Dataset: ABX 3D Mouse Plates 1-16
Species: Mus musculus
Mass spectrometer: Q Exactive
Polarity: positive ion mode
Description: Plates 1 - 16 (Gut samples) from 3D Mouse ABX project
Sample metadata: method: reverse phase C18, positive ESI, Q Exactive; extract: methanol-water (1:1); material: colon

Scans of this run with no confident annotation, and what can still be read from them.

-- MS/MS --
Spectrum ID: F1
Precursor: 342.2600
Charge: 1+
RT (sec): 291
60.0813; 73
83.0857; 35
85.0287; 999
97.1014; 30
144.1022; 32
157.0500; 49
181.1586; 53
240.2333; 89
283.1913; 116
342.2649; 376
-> Fragments with one fitting formula: 85.0287 C4H5O2+, 60.0813 C3H10N+. No formula scored well. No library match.

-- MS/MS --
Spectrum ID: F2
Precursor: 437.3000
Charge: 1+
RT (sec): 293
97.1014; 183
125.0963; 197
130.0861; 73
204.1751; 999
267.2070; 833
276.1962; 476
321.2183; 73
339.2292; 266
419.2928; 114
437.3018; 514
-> Ion formula probably C24H41N2O5+. Estimated probability 0.64.
Annotated peaks: 437.3018 C24H41N2O5+ precursor; 419.2928 C24H39N2O4+ (H2O lost); 339.2292 C18H31N2O4+ (C6H10O lost); 321.2183 C18H29N2O3+ (C6H12O2 lost); 276.1962 C17H26NO2+ (C7H15NO3 lost); 267.2070 C15H27N2O2+ (C9H14O3 lost); 204.1751 C14H22N+; 130.0861 C6H12NO2+; 125.0963 C8H13O+; 97.1014 C7H13+

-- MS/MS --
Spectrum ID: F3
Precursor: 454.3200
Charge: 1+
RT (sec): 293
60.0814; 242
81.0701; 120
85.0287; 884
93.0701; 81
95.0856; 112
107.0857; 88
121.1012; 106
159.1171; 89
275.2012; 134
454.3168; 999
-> Fragments with one fitting formula: 159.1171 C12H15+, 121.1012 C9H13+, 107.0857 C8H11+, 95.0856 C7H11+, 93.0701 C7H9+, 85.0287 C4H5O2+, 81.0701 C6H9+, 60.0814 C3H10N+. No formula scored well. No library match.

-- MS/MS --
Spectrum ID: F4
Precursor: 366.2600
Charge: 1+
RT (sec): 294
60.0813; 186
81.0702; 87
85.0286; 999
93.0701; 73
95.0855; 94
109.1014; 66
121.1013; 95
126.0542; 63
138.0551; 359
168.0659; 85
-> Fragments with one fitting formula: 121.1013 C9H13+, 109.1014 C8H13+, 95.0855 C7H11+, 93.0701 C7H9+, 85.0286 C4H5O2+, 81.0702 C6H9+, 60.0813 C3H10N+. No formula scored well. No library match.

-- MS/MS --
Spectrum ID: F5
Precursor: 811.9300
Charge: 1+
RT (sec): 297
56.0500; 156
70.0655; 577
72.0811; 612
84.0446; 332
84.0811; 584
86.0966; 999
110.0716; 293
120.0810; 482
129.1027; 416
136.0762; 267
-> Fragments with one fitting formula: 136.0762 C8H10NO+, 86.0966 C5H12N+, 84.0811 C5H10N+, 84.0446 C4H6NO+, 72.0811 C4H10N+, 70.0655 C4H8N+, 56.0500 C3H6N+. No formula scored well. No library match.

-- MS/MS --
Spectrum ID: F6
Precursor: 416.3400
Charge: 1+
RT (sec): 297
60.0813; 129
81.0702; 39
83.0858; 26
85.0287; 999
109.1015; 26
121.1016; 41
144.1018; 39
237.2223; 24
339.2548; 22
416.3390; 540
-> A weak lead: CAR 16:0;O, C23H45NO5, [M+H]+. Estimated probability 0.60.
Annotated peaks: 416.3390 C23H46NO5+ precursor; 121.1016 C9H13+; 85.0287 C4H5O2+; 60.0813 C3H10N+

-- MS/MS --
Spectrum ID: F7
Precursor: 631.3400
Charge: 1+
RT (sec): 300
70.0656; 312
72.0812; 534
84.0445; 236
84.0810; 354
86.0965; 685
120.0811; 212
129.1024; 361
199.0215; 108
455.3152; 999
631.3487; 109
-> Fragments with one fitting formula: 86.0965 C5H12N+, 84.0810 C5H10N+, 84.0445 C4H6NO+, 72.0812 C4H10N+, 70.0656 C4H8N+. No formula scored well. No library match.

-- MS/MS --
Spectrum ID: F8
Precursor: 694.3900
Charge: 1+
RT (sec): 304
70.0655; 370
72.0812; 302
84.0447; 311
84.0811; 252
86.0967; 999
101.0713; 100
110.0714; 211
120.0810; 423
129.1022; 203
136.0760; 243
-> Fragments with one fitting formula: 136.0760 C8H10NO+, 110.0714 C5H8N3+, 101.0713 C4H9N2O+, 86.0967 C5H12N+, 84.0811 C5H10N+, 84.0447 C4H6NO+, 72.0812 C4H10N+, 70.0655 C4H8N+. No formula scored well. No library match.

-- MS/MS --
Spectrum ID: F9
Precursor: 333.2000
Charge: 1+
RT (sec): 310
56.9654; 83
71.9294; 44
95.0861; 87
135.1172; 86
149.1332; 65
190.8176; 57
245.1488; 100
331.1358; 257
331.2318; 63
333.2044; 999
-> Fragments with one fitting formula: 149.1332 C11H17+, 135.1172 C10H15+, 95.0861 C7H11+. No formula scored well. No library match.

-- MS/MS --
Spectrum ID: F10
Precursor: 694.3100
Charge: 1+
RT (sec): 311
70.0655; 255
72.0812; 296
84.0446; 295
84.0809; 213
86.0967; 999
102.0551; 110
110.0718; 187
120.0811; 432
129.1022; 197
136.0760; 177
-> Fragments with one fitting formula: 136.0760 C8H10NO+, 102.0551 C4H8NO2+, 86.0967 C5H12N+, 84.0809 C5H10N+, 84.0446 C4H6NO+, 72.0812 C4H10N+, 70.0655 C4H8N+. No formula scored well. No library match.

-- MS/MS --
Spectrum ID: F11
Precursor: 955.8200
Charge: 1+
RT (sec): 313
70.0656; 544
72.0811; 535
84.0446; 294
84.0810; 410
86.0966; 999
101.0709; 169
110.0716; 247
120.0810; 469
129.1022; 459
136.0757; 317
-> Fragments with one fitting formula: 101.0709 C4H9N2O+, 86.0966 C5H12N+, 84.0810 C5H10N+, 84.0446 C4H6NO+, 72.0811 C4H10N+, 70.0656 C4H8N+. No formula scored well. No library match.

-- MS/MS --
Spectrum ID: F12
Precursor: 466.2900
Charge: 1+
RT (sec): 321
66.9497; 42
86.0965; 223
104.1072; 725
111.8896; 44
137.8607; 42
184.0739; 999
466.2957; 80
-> Likely formula C22H44NO7P ([M+H]+, ion C22H45NO7P+). Estimated probability 0.92.
Annotated peaks: 466.2957 C22H45NO7P+ precursor; 184.0739 C5H15NO4P+; 104.1072 C5H14NO+; 86.0965 C5H12N+

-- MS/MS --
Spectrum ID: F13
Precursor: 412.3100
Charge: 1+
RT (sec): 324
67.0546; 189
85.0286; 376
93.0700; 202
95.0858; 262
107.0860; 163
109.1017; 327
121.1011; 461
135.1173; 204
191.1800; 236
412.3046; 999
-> Fragments with one fitting formula: 135.1173 C10H15+, 121.1011 C9H13+, 109.1017 C8H13+, 107.0860 C8H11+, 95.0858 C7H11+, 93.0700 C7H9+, 85.0286 C4H5O2+, 67.0546 C5H7+. No formula scored well. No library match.

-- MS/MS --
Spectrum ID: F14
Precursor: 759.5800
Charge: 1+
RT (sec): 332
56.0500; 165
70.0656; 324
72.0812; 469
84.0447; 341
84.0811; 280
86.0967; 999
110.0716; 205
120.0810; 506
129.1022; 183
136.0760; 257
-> Fragments with one fitting formula: 136.0760 C8H10NO+, 110.0716 C5H8N3+, 86.0967 C5H12N+, 84.0811 C5H10N+, 84.0447 C4H6NO+, 72.0812 C4H10N+, 70.0656 C4H8N+, 56.0500 C3H6N+. No formula scored well. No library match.

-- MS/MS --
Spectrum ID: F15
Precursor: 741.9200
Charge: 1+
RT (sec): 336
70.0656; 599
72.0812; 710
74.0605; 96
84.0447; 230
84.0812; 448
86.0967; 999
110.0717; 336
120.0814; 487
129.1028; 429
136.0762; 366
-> Fragments with one fitting formula: 136.0762 C8H10NO+, 86.0967 C5H12N+, 84.0812 C5H10N+, 84.0447 C4H6NO+, 74.0605 C3H8NO+, 72.0812 C4H10N+, 70.0656 C4H8N+. No formula scored well. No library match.

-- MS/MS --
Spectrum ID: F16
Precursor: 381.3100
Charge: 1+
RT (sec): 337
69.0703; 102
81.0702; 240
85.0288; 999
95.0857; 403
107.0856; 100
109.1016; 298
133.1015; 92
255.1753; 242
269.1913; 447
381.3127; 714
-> Fragments with one fitting formula: 133.1015 C10H13+, 109.1016 C8H13+, 107.0856 C8H11+, 95.0857 C7H11+, 85.0288 C4H5O2+, 81.0702 C6H9+, 69.0703 C5H9+. Formula candidates: C22H41N2O3+ (score 0.33, explains 75%). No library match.

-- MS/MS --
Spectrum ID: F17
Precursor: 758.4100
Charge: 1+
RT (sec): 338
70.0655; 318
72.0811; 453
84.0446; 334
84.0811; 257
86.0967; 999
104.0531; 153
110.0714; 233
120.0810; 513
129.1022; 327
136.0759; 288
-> Fragments with one fitting formula: 136.0759 C8H10NO+, 110.0714 C5H8N3+, 86.0967 C5H12N+, 84.0811 C5H10N+, 84.0446 C4H6NO+, 72.0811 C4H10N+, 70.0655 C4H8N+. No formula scored well. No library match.

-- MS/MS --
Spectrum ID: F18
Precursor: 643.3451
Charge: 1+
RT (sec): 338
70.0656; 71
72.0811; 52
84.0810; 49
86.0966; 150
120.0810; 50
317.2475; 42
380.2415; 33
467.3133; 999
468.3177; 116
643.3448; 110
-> Neutral losses: C6H8O6 to 467.3133. Fragments with one fitting formula: 86.0966 C5H12N+, 72.0811 C4H10N+, 70.0656 C4H8N+. Formula candidates: C31H51N2O12+ (score 0.16, explains 90%). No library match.

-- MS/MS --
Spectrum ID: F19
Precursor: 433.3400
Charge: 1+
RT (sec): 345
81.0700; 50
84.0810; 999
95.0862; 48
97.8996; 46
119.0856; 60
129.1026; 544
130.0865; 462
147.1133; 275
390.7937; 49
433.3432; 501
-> Likely the lipid FA 20:4 amide of lysine (C26H44N2O3, [M+H]+). Estimated probability 0.90.
Annotated peaks: 433.3432 C26H45N2O3+ precursor; 147.1133 C6H15N2O2+; 130.0865 C6H12NO2+; 119.0856 C9H11+; 95.0862 C7H11+; 84.0810 C5H10N+; 81.0700 C6H9+

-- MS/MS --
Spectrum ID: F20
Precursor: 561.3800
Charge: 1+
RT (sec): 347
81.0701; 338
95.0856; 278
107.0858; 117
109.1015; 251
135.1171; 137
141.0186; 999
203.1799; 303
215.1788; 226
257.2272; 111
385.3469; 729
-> Ion formula probably C33H53O7+. Estimated probability 0.65.
Annotated peaks: 385.3469 C27H45O+ (C6H8O6 lost); 257.2272 C19H29+; 215.1788 C16H23+; 203.1799 C15H23+; 141.0186 C6H5O4+; 135.1171 C10H15+; 109.1015 C8H13+; 107.0858 C8H11+; 95.0856 C7H11+; 81.0701 C6H9+

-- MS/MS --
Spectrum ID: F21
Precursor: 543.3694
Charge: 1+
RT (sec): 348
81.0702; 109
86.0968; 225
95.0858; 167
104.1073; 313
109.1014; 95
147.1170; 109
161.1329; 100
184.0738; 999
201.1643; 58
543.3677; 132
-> Fragments with one fitting formula: 161.1329 C12H17+, 147.1170 C11H15+, 109.1014 C8H13+, 104.1073 C5H14NO+, 95.0858 C7H11+, 86.0968 C5H12N+, 81.0702 C6H9+. No formula scored well. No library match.

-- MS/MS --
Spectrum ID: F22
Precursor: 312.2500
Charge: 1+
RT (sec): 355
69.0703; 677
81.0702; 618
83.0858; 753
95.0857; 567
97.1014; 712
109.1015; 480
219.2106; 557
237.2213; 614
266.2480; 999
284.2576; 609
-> Fragments with one fitting formula: 109.1015 C8H13+, 97.1014 C7H13+, 95.0857 C7H11+, 83.0858 C6H11+, 81.0702 C6H9+, 69.0703 C5H9+. No formula scored well. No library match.

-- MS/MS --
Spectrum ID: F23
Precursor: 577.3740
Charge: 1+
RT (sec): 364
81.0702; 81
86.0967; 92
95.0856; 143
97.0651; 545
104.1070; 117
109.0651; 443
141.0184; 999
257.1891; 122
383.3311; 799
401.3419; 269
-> Likely formula C33H52O8 ([M+H]+, ion C33H53O8+). Class: Steroids and steroid derivatives. Estimated probability 0.88.
Ranked candidates for C33H52O8 [M+H]+: CC(C)CCCC(C)C1C(OC2OC(C(=O)O)C(O)C(O)C2O)CC2C3CCC4=CC(=O)CCC4(C)C3CCC21C (in silico), p=0.05; CC(CCCC(C)C1CCC2C3CCC4=CC(=O)CCC4(C)C3CCC12C)COC1OC(C(=O)O)C(O)C(O)C1O (in silico), p=0.03; CC(C)CCC(OC1OC(C(=O)O)C(O)C(O)C1O)C(C)C1CCC2C3CCC4=CC(=O)CCC4(C)C3CCC12C (in silico), p=0.03; something else, p=0.89
Annotated peaks: 401.3419 C27H45O2+ (C6H8O6 lost); 383.3311 C27H43O+ (C6H10O7 lost); 141.0184 C6H5O4+; 109.0651 C7H9O+; 97.0651 C6H9O+; 95.0856 C7H11+; 81.0702 C6H9+

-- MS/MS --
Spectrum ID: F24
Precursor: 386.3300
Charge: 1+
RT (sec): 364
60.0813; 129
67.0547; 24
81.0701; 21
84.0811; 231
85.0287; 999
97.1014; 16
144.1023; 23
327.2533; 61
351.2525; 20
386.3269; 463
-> Fragments with one fitting formula: 85.0287 C4H5O2+, 84.0811 C5H10N+, 60.0813 C3H10N+. No formula scored well. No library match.

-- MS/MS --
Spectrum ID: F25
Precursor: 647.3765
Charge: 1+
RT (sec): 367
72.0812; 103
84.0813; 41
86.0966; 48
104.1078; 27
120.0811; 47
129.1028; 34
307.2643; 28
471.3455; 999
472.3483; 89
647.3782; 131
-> Neutral losses: C6H8O6 to 471.3455. Fragments with one fitting formula: 72.0812 C4H10N+. No formula scored well. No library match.

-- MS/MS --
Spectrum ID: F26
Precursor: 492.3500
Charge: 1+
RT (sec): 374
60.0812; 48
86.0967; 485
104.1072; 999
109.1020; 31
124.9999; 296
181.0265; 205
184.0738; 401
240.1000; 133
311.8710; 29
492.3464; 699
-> Fragments with one fitting formula: 104.1072 C5H14NO+, 86.0967 C5H12N+. No formula scored well. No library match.

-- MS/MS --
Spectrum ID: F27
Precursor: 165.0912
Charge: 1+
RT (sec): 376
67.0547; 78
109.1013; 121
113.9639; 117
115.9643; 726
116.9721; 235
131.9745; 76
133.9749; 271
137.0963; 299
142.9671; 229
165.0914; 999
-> Ion formula probably C10H13O2+. Some main peaks are unassigned, so the spectrum may be mixed.

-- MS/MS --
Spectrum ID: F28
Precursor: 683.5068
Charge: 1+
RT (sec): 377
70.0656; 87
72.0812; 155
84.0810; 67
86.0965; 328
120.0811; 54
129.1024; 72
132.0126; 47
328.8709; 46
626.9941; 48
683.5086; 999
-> Fragments with one fitting formula: 86.0965 C5H12N+, 84.0810 C5H10N+, 72.0812 C4H10N+, 70.0656 C4H8N+. No formula scored well. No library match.

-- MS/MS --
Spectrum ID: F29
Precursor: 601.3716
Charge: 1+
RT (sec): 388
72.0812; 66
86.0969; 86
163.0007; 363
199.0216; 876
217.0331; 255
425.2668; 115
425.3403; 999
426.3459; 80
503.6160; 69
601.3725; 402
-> Likely formula C33H54O8 ([M+Na]+, ion C33H54NaO8+). Estimated probability 0.84.
Ranked candidates for C33H54O8 [M+Na]+: CC(C)CC(=O)CC(C)C1CCC2C3CCC4CC(OC5OC(C(=O)O)C(O)C(O)C5O)CCC4(C)C3CCC12C, p=0.14; something else, p=0.86
Annotated peaks: 601.3725 C33H54NaO8+ precursor; 425.3403 C27H46NaO2+ (C6H8O6 lost); 425.2668 C25H38NaO4+ (C8H16O4 lost); 217.0331 C6H10NaO7+; 199.0216 C6H8NaO6+; 163.0007 C6H4NaO4+

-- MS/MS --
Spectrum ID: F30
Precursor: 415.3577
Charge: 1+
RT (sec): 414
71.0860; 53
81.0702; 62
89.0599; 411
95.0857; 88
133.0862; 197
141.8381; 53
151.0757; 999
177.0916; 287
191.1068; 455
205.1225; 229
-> Ion formula probably C28H47O2+. Class: Prenol lipids. Estimated probability 0.74.
Ranked candidates for C28H46O2 [M+H]+: CC(C)=CCCC(C)CCCC(C)CCCC1(C)CCc2c(C)c(O)cc(C)c2O1, p=0.20; CC(=CCCC1(C)CCc2cc(O)c(C)c(C)c2O1)CCCC(C)CCCC(C)C, p=0.20; something else, p=0.60
Annotated peaks: 205.1225 C13H17O2+; 191.1068 C12H15O2+; 177.0916 C11H13O2+; 151.0757 C9H11O2+; 95.0857 C7H11+; 81.0702 C6H9+; 71.0860 C5H11+

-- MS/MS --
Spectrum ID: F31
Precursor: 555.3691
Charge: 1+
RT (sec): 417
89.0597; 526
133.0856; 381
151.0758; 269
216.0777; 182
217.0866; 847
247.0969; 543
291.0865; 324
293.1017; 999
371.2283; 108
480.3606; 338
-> Ion formula probably C34H51O6+. A better scan would help confirm this. Estimated probability 0.69.
Annotated peaks: 480.3606 C32H48O3+•; 293.1017 C15H17O6+; 291.0865 C15H15O6+; 247.0969 C14H15O4+; 217.0866 C13H13O3+; 216.0777 C13H12O3+•; 151.0758 C9H11O2+
